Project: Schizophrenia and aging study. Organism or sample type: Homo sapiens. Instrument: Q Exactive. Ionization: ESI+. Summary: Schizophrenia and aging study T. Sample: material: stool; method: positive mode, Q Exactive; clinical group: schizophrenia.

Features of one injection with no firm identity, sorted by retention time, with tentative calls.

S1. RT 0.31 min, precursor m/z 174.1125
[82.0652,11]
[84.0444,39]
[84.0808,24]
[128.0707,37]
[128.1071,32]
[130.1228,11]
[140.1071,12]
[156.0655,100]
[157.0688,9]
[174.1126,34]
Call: Likely formula C8H15NO3 ([M+H]+, ion C8H16NO3+). Estimated probability 0.94.
Assigned peaks: 82.0652: C5H8N+; 84.0444: C4H6NO+; 84.0808: C5H10N+; 128.0707: C6H10NO2+; 128.1071: C7H14NO+; 130.1228: C7H16NO+; 174.1126: precursor

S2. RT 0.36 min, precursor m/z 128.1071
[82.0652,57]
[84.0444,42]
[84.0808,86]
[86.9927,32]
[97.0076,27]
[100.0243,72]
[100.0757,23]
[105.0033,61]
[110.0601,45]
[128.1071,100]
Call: Composition C7H14NO+; not identified further. This scan alone may not settle the call.

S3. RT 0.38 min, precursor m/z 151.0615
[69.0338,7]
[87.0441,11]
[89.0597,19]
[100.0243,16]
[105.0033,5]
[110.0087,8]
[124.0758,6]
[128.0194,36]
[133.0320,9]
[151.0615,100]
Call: Tentative composition C5H12NO2S+. The selected precursor is its M+1 isotope peak.

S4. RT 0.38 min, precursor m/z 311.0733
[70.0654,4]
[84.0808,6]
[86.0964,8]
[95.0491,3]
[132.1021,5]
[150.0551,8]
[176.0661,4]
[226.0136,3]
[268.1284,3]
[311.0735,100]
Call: Fragments with one fitting formula: 95.0491 C6H7O+, 86.0964 C5H12N+, 84.0808 C5H10N+, 70.0654 C4H8N+. Possible markers: 86.0964 (leucine or isoleucine immonium), 84.0808 (lysine or pipecolate immonium), 70.0654 (proline immonium).

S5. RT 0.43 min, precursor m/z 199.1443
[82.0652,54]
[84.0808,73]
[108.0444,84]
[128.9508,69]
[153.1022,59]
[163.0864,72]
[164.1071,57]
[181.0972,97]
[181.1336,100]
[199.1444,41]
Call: Tentative composition C10H19N2O2+. Estimated probability 0.81.
Assigned peaks: 82.0652: C5H8N+; 84.0808: C5H10N+; 108.0444: C6H6NO+; 153.1022: C8H13N2O+; 164.1071: C10H14NO+; 181.1336: C10H17N2O+; 199.1444: precursor

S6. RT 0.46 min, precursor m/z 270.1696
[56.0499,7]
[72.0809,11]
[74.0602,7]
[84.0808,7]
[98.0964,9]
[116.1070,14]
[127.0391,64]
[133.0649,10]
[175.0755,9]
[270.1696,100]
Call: Tentative composition C14H24NO4+. Estimated probability 0.80.
Assigned peaks: 56.0499: C3H6N+; 72.0809: C4H10N+; 74.0602: C3H8NO+; 84.0808: C5H10N+; 98.0964: C6H12N+; 116.1070: C6H14NO+; 127.0391: C6H7O3+; 133.0649: C9H9O+; 175.0755: C11H11O2+; 270.1696: precursor

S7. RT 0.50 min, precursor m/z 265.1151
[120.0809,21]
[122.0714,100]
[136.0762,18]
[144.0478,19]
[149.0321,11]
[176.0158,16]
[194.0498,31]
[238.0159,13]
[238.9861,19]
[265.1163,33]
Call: Fragments with one fitting formula: 136.0762 C8H10NO+, 120.0809 C8H10N+. Possible markers: 136.0762 (tyrosine immonium), 120.0809 (phenylalanine immonium).

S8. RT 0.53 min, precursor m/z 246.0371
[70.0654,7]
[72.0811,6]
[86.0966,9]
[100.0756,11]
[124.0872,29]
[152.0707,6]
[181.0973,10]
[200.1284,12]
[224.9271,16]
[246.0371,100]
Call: Composition C10H9NNaO5+; not identified further. Another ion of the same compound would help confirm this.

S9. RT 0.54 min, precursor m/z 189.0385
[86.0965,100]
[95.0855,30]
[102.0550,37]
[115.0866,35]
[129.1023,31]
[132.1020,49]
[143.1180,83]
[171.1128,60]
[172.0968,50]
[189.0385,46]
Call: Tentative composition C6H6N4NaO2+. Another ion of the same compound would help confirm this. Much of the strong signal is not assigned to this ion.

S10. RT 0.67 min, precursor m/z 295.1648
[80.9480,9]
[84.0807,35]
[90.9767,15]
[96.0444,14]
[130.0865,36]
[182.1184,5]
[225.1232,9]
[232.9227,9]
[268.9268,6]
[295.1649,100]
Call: Likely formula C15H22N2O4 ([M+H]+, ion C15H23N2O4+). This scan alone may not settle the call. Estimated probability 0.74.
Assigned peaks: 84.0807: C5H10N+; 96.0444: C5H6NO+; 130.0865: C6H12NO2+; 182.1184: C10H16NO2+; 225.1232: C11H17N2O3+; 295.1649: precursor

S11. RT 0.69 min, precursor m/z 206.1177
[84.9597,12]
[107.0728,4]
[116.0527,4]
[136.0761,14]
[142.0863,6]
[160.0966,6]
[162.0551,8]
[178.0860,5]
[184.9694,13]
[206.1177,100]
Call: Tentative composition C12H16NO2+.

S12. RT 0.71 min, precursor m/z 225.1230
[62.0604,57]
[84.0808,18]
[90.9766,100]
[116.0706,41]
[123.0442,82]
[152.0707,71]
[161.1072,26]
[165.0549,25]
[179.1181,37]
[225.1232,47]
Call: Tentative composition C11H17N2O3+. Estimated probability 0.57.
Assigned peaks: 62.0604: C2H8NO+; 84.0808: C5H10N+; 116.0706: C5H10NO2+; 123.0442: C7H7O2+; 152.0707: C8H10NO2+; 161.1072: C10H13N2+; 165.0549: C9H9O3+; 179.1181: C10H15N2O+; 225.1232: precursor

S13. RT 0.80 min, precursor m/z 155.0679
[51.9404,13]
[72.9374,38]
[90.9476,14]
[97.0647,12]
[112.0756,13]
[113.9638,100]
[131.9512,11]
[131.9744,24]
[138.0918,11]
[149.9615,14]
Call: Tentative composition C6H12NaO3+. This spectrum alone may not be enough to confirm it. Much of the strong signal is not assigned to this ion.

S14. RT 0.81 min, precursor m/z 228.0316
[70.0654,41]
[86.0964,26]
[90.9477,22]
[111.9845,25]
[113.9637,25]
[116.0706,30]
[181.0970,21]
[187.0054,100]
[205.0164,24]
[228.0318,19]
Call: Fragments with one fitting formula: 70.0654 C4H8N+. Possible markers: 70.0654 (proline immonium).

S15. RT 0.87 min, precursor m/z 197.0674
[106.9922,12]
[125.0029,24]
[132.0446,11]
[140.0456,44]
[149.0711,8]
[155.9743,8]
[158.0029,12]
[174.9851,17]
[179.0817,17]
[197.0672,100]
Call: Tentative composition C7H9N4O3+.
